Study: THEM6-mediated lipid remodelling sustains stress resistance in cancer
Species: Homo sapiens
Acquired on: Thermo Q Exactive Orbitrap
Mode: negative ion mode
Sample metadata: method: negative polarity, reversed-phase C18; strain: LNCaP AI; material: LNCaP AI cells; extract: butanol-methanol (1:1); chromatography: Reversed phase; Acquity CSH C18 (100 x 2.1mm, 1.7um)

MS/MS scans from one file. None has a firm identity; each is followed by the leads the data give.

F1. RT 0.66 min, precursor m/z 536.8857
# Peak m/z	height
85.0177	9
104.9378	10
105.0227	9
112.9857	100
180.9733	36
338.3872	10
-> Reads as inorganic or metal-containing ion. Estimated probability 0.65.

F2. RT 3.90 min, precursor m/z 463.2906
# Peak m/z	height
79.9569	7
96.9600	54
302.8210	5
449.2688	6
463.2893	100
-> Ion C27H43O4S-, likely [M-H]- of C27H44O4S; structure open. Likely class: Steroids and steroid derivatives. Estimated probability 0.75.
Peaks:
463.2893 = precursor
96.9600 = HO4S-
Structure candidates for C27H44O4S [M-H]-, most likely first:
CC(C)=CCCC(C)C1CCC2C3=CCC4CC(OS(=O)(=O)O)CCC4(C)C3CCC21C 0.29
Vitamin D3 sulfoconjugate, C=C1CCC(OS(=O)(=O)O)CC1=CC=C1CCCC2(C)C1CCC2C(C)CCCC(C)C 0.06
none of these 0.65

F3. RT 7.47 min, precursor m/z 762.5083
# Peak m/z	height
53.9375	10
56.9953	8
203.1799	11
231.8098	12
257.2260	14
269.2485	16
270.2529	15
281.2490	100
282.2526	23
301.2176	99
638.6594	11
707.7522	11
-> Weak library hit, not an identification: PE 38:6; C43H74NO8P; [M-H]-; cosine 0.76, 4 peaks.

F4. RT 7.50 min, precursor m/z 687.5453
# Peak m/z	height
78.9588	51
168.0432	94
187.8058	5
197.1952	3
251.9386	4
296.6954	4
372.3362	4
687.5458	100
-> Ranked ion formulas (unconfirmed): C38H76N2O6P- 0.12.

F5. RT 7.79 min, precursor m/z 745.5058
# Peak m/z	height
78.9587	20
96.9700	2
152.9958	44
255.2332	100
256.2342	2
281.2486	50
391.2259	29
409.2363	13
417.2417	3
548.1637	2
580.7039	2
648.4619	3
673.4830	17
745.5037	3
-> Ion C40H74O10P-, likely [M-H]- of C40H75O10P; structure open. Likely class: Glycerophospholipids. Estimated probability 0.98.
Peaks:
745.5037 = precursor
673.4830 = C37H70O8P- (loss of C3H4O2)
409.2363 = C19H38O7P-
391.2259 = C19H36O6P-
281.2486 = C18H33O2-
255.2332 = C16H31O2-
152.9958 = C3H6O5P-
78.9587 = O3P-

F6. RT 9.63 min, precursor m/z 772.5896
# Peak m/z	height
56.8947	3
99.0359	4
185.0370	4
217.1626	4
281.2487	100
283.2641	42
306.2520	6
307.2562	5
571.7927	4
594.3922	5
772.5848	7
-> [M-H]- of C43H84NO8P; a weak lead is PE-NMe2(18:0/18:1(9Z)), CCCCCCCCC=CCCCCCCCC(=O)OC(COC(=O)CCCCCCCCCCCCCCCCC)COP(=O)(O)OCCN(C)C or something close to it. Likely class: Glycerophospholipids. Estimated probability 0.68.
Peaks:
772.5848 = precursor
283.2641 = C18H35O2-
281.2487 = C18H33O2-

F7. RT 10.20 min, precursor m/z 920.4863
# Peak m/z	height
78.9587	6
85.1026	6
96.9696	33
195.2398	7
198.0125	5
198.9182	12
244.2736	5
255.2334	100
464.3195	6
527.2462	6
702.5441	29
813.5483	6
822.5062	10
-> Mass differences fit H3PO4 to 822.5062.

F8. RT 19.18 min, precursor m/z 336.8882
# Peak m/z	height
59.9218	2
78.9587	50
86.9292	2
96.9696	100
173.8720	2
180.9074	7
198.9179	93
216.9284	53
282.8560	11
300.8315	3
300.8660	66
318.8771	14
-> Reads as inorganic or metal-containing ion. Estimated probability 0.80.
